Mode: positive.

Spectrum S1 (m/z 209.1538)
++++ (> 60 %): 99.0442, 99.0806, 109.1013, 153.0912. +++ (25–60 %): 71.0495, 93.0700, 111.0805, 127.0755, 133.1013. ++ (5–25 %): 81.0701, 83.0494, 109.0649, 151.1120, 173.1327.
Ion C13H21O2+, likely [M+H]+ of C13H20O2; structure open. Confidence 0.82. Retention 3.1 min.
Peak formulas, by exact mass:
- 173.1327 = C13H17+ (2 H2O lost)
- 153.0912 = C9H13O2+ (C4H8 lost)
- 151.1120 = C10H15O+ (C3H6O lost)
- 127.0755 = C7H11O2+ (C6H10 lost)
- 111.0805 = C7H11O+ (C6H10O lost)
- 109.1013 = C8H13+
- 109.0649 = C7H9O+
- 99.0806 = C6H11O+
- 99.0442 = C5H7O2+
- 93.0700 = C7H9+
- 83.0494 = C5H7O+
- 81.0701 = C6H9+
- 71.0495 = C4H7O+

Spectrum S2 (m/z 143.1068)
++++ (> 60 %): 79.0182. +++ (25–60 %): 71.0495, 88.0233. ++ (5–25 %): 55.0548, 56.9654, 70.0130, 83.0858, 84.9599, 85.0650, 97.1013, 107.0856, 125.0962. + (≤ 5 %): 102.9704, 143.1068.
Ion C8H15O2+, likely [M+H]+ of C8H14O2; structure open. Some main peaks are unassigned, so the spectrum may be mixed. Retention 2.5 min.

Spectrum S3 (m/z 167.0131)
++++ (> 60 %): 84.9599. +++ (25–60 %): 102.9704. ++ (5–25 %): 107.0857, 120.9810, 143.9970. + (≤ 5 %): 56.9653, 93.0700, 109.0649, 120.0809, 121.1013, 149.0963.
Reads as inorganic or metal-containing ion. Confidence 0.80. Retention 2.9 min.

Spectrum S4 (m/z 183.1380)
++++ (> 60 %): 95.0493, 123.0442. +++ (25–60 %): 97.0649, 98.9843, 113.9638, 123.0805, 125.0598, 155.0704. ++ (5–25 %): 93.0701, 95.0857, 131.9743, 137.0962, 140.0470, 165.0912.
Ion C11H19O2+, likely [M+H]+ of C11H18O2; structure open. Retention 2.7 min.

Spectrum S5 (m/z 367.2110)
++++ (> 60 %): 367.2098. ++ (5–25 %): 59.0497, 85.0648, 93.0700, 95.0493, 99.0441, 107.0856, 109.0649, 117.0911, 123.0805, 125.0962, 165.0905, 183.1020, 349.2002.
Composition C20H31O6+; not identified further. This scan alone may not settle the call. Confidence 0.95. Retention 3.1 min.
Peak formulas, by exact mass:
- 367.2098 = C20H31O6+ precursor
- 349.2002 = C20H29O5+ (H2O lost)
- 183.1020 = C10H15O3+
- 165.0905 = C10H13O2+
- 117.0911 = C6H13O2+
- 109.0649 = C7H9O+
- 107.0856 = C8H11+
- 99.0441 = C5H7O2+
- 95.0493 = C6H7O+
- 93.0700 = C7H9+
- 85.0648 = C5H9O+
- 59.0497 = C3H7O+

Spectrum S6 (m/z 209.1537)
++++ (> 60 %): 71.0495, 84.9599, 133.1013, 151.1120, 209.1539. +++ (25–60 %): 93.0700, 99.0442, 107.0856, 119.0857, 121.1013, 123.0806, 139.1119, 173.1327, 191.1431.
Ion C13H21O2+, likely [M+H]+ of C13H20O2; structure open. Confidence 0.78. Retention 3.3 min.
Peak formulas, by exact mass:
- 209.1539 = C13H21O2+ precursor
- 191.1431 = C13H19O+ (H2O lost)
- 173.1327 = C13H17+ (2 H2O lost)
- 151.1120 = C10H15O+ (C3H6O lost)
- 139.1119 = C9H15O+ (C4H6O lost)
- 119.0857 = C9H11+ (C4H10O2 lost)
- 107.0856 = C8H11+
- 99.0442 = C5H7O2+
- 93.0700 = C7H9+
- 71.0495 = C4H7O+
Chance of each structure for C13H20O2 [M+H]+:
- 10% CC(=O)C=CC12OC1(C)CCCC2(C)C
- 6% CC(=O)C=CC1C(C)=CC(O)CC1(C)C
- 84% other

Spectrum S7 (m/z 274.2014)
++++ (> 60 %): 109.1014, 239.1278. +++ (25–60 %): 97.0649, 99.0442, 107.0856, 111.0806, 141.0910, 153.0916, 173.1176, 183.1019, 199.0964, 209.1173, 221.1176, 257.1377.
Best ion formula, uncertain: C14H28NO4+. Confidence 0.70. Retention 2.4 min.
Peak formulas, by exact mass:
- 173.1176 = C9H17O3+
- 141.0910 = C8H13O2+
- 111.0806 = C7H11O+
- 109.1014 = C8H13+
- 107.0856 = C8H11+
- 99.0442 = C5H7O2+
- 97.0649 = C6H9O+

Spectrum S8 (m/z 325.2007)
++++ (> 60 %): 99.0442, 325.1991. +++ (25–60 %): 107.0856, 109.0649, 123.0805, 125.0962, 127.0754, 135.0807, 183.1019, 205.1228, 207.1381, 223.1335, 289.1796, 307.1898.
Best ion formula, uncertain: C18H29O5+. Confidence 0.88. Retention 3.0 min.
Peak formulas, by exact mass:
- 325.1991 = C18H29O5+ precursor
- 307.1898 = C18H27O4+ (H2O lost)
- 289.1796 = C18H25O3+ (2 H2O lost)
- 223.1335 = C13H19O3+
- 207.1381 = C13H19O2+
- 205.1228 = C13H17O2+
- 183.1019 = C10H15O3+
- 135.0807 = C9H11O+
- 127.0754 = C7H11O2+
- 109.0649 = C7H9O+
- 107.0856 = C8H11+
- 99.0442 = C5H7O2+

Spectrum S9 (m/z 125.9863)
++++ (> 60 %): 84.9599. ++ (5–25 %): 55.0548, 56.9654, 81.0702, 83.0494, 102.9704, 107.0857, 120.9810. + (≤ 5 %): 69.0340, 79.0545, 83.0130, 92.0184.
Formula: undetermined. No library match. Retention 3.3 min.

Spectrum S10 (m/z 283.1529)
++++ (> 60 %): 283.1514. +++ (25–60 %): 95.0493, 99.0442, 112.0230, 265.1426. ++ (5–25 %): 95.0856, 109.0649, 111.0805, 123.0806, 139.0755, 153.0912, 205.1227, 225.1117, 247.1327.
Precursor loses H2O to 265.1426, 2 H2O to 247.1327. Candidate ion formulas, none certain: C15H23O5+ (89% of fragment height). Assuming C15H23O5+: fragment formulas: 265.1426 C15H21O4+, 247.1327 C15H19O3+, 225.1117 C12H17O4+, 205.1227 C13H17O2+, 153.0912 C9H13O2+, 139.0755 C8H11O2+, 111.0805 C7H11O+, 109.0649 C7H9O+, 99.0442 C5H7O2+, 95.0856 C7H11+, 95.0493 C6H7O+. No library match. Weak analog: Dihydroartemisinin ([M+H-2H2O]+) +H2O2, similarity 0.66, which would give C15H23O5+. Retention 2.3 min.

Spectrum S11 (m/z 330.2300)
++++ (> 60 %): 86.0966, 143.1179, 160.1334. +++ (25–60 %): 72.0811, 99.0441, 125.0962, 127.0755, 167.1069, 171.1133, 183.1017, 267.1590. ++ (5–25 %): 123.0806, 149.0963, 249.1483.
Best ion formula, uncertain: C17H32NO5+. Confidence 0.82. Retention 2.8 min.
Peak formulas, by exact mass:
- 267.1590 = C15H23O4+ (C2H9NO lost)
- 249.1483 = C15H21O3+ (C2H11NO2 lost)
- 183.1017 = C10H15O3+
- 167.1069 = C10H15O2+
- 160.1334 = C8H18NO2+
- 149.0963 = C10H13O+
- 127.0755 = C7H11O2+
- 99.0441 = C5H7O2+

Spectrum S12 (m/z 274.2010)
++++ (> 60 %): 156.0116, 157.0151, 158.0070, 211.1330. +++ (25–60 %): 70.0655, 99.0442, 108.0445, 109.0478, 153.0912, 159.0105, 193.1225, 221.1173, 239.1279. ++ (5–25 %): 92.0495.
Best ion formula, uncertain: C14H28NO4+. This scan alone may not settle the call. Some main peaks are unassigned, so the spectrum may be mixed. Retention 2.2 min.

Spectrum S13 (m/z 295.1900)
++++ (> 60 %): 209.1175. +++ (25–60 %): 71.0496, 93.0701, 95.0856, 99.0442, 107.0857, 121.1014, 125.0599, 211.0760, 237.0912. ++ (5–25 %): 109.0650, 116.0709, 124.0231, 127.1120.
Small ions: 116.0709 C5H10NO2+, 107.0857 C8H11+, 95.0856 C7H11+, 93.0701 C7H9+, 71.0496 C4H7O+. Formula: undetermined. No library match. Retention 2.4 min.

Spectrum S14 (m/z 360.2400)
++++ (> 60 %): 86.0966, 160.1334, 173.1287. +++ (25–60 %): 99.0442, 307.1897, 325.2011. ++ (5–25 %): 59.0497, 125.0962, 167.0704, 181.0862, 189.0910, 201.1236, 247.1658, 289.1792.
A weak lead: CAR 11:1;O2, C18H33NO6, [M+H]+. This scan alone may not settle the call. Confidence 0.62. Retention 3.0 min.
Peak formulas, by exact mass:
- 325.2011 = C18H29O5+ (H2O + NH3 lost)
- 307.1897 = C18H27O4+ (2 H2O + NH3 lost)
- 289.1792 = C18H25O3+ (H9NO3 lost)
- 189.0910 = C12H13O2+
- 181.0862 = C10H13O3+
- 167.0704 = C9H11O3+
- 160.1334 = C8H18NO2+
- 99.0442 = C5H7O2+
- 86.0966 = C5H12N+
- 59.0497 = C3H7O+

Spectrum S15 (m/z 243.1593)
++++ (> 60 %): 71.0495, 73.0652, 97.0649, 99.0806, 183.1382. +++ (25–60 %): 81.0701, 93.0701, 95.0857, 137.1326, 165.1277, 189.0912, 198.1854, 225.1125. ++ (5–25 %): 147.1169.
Ion C13H23O4+, likely [M+H]+ of C13H22O4; structure open. Confidence 0.89. Retention 2.7 min.
Peak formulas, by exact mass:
- 183.1382 = C11H19O2+ (C2H4O2 lost)
- 165.1277 = C11H17O+ (C2H6O3 lost)
- 147.1169 = C11H15+ (C2H8O4 lost)
- 137.1326 = C10H17+
- 99.0806 = C6H11O+
- 97.0649 = C6H9O+
- 95.0857 = C7H11+
- 93.0701 = C7H9+
- 81.0701 = C6H9+
- 73.0652 = C4H9O+
- 71.0495 = C4H7O+

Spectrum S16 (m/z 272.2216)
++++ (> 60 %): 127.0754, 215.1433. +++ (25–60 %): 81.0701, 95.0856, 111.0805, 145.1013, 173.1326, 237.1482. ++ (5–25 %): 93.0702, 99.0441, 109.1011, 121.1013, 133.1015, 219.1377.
Ion C15H30NO3+, likely [M+NH4]+ of C15H26O3; structure open. Confidence 0.80. Retention 3.2 min.
Peak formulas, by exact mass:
- 173.1326 = C13H17+ (C2H13NO3 lost)
- 145.1013 = C11H13+
- 127.0754 = C7H11O2+
- 111.0805 = C7H11O+
- 109.1011 = C8H13+
- 99.0441 = C5H7O2+
- 95.0856 = C7H11+
- 93.0702 = C7H9+
- 81.0701 = C6H9+

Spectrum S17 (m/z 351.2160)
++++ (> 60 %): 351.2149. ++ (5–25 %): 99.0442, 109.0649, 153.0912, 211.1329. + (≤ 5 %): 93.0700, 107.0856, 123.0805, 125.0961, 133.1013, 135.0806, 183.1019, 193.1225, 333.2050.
Ion C20H31O5+, likely [M+H]+ of C20H30O5; structure open. Confidence 0.74. Retention 3.2 min.
Peak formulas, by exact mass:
- 351.2149 = C20H31O5+ precursor
- 333.2050 = C20H29O4+ (H2O lost)
- 211.1329 = C12H19O3+
- 193.1225 = C12H17O2+
- 183.1019 = C10H15O3+
- 153.0912 = C9H13O2+
- 135.0806 = C9H11O+
- 109.0649 = C7H9O+
- 107.0856 = C8H11+
- 99.0442 = C5H7O2+
- 93.0700 = C7H9+

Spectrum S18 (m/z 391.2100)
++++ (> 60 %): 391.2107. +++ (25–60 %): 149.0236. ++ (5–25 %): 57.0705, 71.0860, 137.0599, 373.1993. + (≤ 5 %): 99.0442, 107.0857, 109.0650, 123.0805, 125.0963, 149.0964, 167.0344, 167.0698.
Best ion formula, uncertain: C20H32NaO6+. Confidence 0.56. Retention 3.2 min.
Peak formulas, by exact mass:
- 391.2107 = C20H32NaO6+ precursor
- 373.1993 = C20H30NaO5+ (H2O lost)
- 167.0698 = C9H11O3+
- 167.0344 = C8H7O4+
- 149.0964 = C10H13O+
- 149.0236 = C8H5O3+
- 137.0599 = C8H9O2+
- 109.0650 = C7H9O+
- 107.0857 = C8H11+
- 99.0442 = C5H7O2+
- 71.0860 = C5H11+
- 57.0705 = C4H9+

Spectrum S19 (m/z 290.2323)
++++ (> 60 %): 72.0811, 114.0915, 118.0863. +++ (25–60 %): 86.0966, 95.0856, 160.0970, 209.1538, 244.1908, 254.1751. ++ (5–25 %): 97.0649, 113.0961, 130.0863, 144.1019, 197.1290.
Best ion formula, uncertain: C15H32NO4+. Confidence 0.76. Retention 2.4 min.
Peak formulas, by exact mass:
- 244.1908 = C13H26NO3+ (C2H6O lost)
- 209.1538 = C13H21O2+ (C2H11NO2 lost)
- 160.0970 = C7H14NO3+
- 113.0961 = C7H13O+
- 97.0649 = C6H9O+
- 95.0856 = C7H11+

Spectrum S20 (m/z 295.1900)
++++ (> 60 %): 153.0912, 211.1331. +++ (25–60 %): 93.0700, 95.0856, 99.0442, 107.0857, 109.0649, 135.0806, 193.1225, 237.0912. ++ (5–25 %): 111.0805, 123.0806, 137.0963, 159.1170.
Ion C17H27O4+, likely [M+H]+ of C17H26O4; structure open. Confidence 0.81. Retention 2.9 min.
Peak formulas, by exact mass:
- 211.1331 = C12H19O3+ (C5H8O lost)
- 193.1225 = C12H17O2+
- 159.1170 = C12H15+
- 153.0912 = C9H13O2+
- 137.0963 = C9H13O+
- 135.0806 = C9H11O+
- 111.0805 = C7H11O+
- 109.0649 = C7H9O+
- 107.0857 = C8H11+
- 99.0442 = C5H7O2+
- 95.0856 = C7H11+
- 93.0700 = C7H9+

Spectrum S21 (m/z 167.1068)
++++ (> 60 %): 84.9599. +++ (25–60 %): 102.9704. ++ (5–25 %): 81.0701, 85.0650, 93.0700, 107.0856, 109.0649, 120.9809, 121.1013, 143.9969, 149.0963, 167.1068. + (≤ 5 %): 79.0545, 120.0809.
Ion C10H15O2+, likely [M+H]+ of C10H14O2; structure open. Some main peaks are unassigned, so the spectrum may be mixed. Retention 2.2 min.

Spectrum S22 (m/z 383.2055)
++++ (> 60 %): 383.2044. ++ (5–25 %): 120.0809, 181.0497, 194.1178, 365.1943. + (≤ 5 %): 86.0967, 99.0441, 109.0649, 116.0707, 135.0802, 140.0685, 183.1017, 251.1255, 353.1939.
Precursor loses H2O to 365.1943, CH2O to 353.1939. Small ions: 120.0809 C8H10N+, 116.0707 C5H10NO2+, 86.0967 C5H12N+. Candidate ion formulas, none certain: C14H32N4O6P+ (100% of fragment height). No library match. Retention 2.5 min.

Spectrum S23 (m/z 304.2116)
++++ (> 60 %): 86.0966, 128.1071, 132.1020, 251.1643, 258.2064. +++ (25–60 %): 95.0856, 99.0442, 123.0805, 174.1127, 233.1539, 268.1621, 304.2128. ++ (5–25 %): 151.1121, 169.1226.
Ion C15H30NO5+, likely [M+H]+ of C15H29NO5; structure open. Confidence 0.75. Retention 2.6 min.
Peak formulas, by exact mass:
- 304.2128 = C15H30NO5+ precursor
- 258.2064 = C14H28NO3+ (CH2O2 lost)
- 251.1643 = C15H23O3+ (2 H2O + NH3 lost)
- 233.1539 = C15H21O2+ (H9NO3 lost)
- 174.1127 = C8H16NO3+
- 169.1226 = C10H17O2+
- 151.1121 = C10H15O+
- 132.1020 = C6H14NO2+
- 128.1071 = C7H14NO+
- 99.0442 = C5H7O2+
- 95.0856 = C7H11+
- 86.0966 = C5H12N+

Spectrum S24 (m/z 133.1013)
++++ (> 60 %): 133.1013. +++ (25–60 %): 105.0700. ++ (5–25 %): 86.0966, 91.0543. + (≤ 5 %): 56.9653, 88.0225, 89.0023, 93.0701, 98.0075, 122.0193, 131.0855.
Precursor loses C2H4 to 105.0700, C3H6 to 91.0543. Small ions: 131.0855 C10H11+, 105.0700 C8H9+, 93.0701 C7H9+, 91.0543 C7H7+. Formula: undetermined. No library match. Retention 2.5 min.

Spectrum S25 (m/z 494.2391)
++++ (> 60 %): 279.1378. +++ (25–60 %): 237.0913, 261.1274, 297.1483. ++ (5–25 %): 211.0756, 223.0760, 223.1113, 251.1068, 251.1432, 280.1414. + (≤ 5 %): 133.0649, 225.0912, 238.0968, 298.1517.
Composition C25H36NO9+; not identified further. Confidence 1.00. Retention 2.4 min.
Peak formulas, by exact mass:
- 297.1483 = C19H21O3+
- 261.1274 = C19H17O+
- 251.1432 = C18H19O+
- 251.1068 = C17H15O2+
- 237.0913 = C16H13O2+
- 223.1113 = C16H15O+
- 223.0760 = C15H11O2+
- 211.0756 = C14H11O2+

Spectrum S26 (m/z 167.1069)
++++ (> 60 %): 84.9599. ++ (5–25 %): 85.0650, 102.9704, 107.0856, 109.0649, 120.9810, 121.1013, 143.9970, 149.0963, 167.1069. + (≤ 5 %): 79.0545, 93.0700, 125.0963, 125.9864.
Ion C10H15O2+, likely [M+H]+ of C10H14O2; structure open. Some main peaks are unassigned, so the spectrum may be mixed. Retention 2.6 min.

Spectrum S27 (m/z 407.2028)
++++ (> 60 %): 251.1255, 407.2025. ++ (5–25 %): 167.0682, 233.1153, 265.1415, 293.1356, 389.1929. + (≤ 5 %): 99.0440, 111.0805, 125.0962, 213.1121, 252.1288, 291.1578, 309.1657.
Best ion formula, uncertain: C20H32NaO7+. This scan alone may not settle the call. Confidence 0.72. Retention 3.3 min.
Peak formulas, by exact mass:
- 407.2025 = C20H32NaO7+ precursor
- 389.1929 = C20H30NaO6+ (H2O lost)
- 293.1356 = C14H22NaO5+
- 265.1415 = C13H22NaO4+
- 251.1255 = C12H20NaO4+
- 233.1153 = C12H18NaO3+
- 213.1121 = C11H17O4+
- 167.0682 = C7H12NaO3+

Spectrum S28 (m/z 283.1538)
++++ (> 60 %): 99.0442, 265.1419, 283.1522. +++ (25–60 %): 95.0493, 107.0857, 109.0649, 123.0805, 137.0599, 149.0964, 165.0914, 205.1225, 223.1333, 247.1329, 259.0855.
Precursor loses 2 H2O to 247.1329, C2H4O2 to 223.1333. Small ions: 107.0857 C8H11+. Formula: undetermined. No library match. Retention 2.6 min.

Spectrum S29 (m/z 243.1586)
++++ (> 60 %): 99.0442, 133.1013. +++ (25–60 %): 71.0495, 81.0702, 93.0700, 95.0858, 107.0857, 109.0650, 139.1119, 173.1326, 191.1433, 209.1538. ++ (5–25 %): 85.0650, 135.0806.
Ion C13H23O4+, likely [M+H]+ of C13H22O4; structure open. Confidence 0.89. Retention 3.3 min.
Peak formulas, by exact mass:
- 139.1119 = C9H15O+
- 109.0650 = C7H9O+
- 107.0857 = C8H11+
- 99.0442 = C5H7O2+
- 95.0858 = C7H11+
- 93.0700 = C7H9+
- 85.0650 = C5H9O+
- 81.0702 = C6H9+
- 71.0495 = C4H7O+

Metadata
Source: Homo sapiens
MS platform: Q Exactive
Study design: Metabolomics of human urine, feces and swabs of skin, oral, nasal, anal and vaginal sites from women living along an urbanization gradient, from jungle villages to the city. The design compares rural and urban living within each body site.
Extract: ethanol-water (9:1)
Clinical group: healthy
Material: vagina
Method: C18 positive ESI, Q Exactive
Title: Amerindians UrbanizationGradient
